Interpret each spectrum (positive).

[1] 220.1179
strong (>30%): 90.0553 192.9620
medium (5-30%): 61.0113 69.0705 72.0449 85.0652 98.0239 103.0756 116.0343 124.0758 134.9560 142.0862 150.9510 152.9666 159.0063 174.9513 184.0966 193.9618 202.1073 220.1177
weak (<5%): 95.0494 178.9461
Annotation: Small ions: 116.0343 C4H6NO3+, 90.0553 C3H8NO2+, 72.0449 C3H6NO+, 69.0705 C5H9+. Formula: undetermined. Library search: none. Eluted at 58 s.

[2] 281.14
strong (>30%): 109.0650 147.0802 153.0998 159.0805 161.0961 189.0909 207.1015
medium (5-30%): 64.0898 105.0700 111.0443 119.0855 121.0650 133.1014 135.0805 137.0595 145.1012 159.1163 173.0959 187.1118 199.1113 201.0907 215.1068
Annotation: Small ions: 119.0855 C9H11+, 105.0700 C8H9+. Formula: undetermined. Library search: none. Eluted at 74 s.

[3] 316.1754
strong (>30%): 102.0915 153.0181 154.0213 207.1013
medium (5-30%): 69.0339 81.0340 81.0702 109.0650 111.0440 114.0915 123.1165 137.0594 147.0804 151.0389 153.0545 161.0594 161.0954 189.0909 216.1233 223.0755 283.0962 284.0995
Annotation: Small ions: 81.0702 C6H9+. Formula: undetermined. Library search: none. Eluted at 74 s.

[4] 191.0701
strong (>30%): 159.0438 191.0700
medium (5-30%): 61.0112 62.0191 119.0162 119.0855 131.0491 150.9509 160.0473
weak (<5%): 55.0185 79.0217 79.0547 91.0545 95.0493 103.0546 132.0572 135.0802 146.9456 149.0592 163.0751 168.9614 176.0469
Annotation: Small ions: 119.0855 C9H11+. Formula: undetermined. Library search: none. Eluted at 76 s.

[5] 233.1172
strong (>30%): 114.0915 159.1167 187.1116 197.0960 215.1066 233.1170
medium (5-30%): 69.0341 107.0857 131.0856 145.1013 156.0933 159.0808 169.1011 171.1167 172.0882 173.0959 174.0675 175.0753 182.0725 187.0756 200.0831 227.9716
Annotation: Small ions: 131.0856 C10H11+, 107.0857 C8H11+. Formula: undetermined. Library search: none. Eluted at 77 s.

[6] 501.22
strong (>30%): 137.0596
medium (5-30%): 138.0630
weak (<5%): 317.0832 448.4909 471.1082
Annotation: Ion formula probably C23H34NO11+. What was isolated is the M+1 isotope of that ion. Estimated probability 0.77. Eluted at 80 s.

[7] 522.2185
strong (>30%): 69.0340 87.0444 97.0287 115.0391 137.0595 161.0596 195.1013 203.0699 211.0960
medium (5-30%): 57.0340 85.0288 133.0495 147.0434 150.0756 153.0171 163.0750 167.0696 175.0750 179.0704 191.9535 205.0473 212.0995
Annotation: Small ions: 115.0391 C5H7O3+, 87.0444 C4H7O2+, 85.0288 C4H5O2+, 57.0340 C3H5O+. Formula: undetermined. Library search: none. Eluted at 98 s.

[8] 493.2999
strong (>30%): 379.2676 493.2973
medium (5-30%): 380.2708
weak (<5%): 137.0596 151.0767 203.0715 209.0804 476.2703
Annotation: Formula: undetermined. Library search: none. Eluted at 101 s.

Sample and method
Organism or sample type: Euphorbiaceae
Instrument: Q-Exactive Plus
Preparation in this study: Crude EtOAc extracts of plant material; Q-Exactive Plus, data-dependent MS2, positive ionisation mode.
Setting: New Caledonia
Material: plant crude extract
Method: Q-Exactive Plus, ddMS2, positive mode
Extract: ethyl acetate
Project: New Caledonian Euphorbiaceae part1
